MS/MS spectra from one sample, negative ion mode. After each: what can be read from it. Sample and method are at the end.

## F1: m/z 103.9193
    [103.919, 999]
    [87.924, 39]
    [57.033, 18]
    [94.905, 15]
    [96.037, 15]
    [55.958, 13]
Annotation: Reads as inorganic or metal-containing ion. Estimated probability 0.65. Observed at 17.4 min. CE 30.

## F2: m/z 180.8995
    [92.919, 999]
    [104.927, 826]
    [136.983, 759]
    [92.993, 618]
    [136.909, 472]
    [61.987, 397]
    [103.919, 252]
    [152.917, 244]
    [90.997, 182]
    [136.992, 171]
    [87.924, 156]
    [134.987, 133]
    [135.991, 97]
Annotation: Reads as inorganic or metal-containing ion. Estimated probability 0.80. The spectrum may be mixed. Observed at 18.0 min. CE 30.

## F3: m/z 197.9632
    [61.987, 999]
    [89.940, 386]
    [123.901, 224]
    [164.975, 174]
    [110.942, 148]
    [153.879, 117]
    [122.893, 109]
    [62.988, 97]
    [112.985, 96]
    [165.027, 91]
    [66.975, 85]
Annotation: Reads as inorganic or metal-containing ion. Estimated probability 0.65. The spectrum may be mixed. Observed at 15.5 min. CE 30.

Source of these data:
Organism: Homo sapiens
Mass spectrometer: Thermo Q Exactive Orbitrap
Preparation in this study: Cells detached with trypsin, extracted in 80% methanol, sonicated 30 min at 4 C, kept at -20 C for 1 h; supernatant analysed by reversed-phase UHPLC (HSS T3) ESI-MS/MS on Q Exactive, positive and negative mode.
Strain: 5637 bladder cancer cell line
Time: 24 h
Material: cultured cells
Method: negative mode, reversed phase
This injection: sample source: T24 cells
Title: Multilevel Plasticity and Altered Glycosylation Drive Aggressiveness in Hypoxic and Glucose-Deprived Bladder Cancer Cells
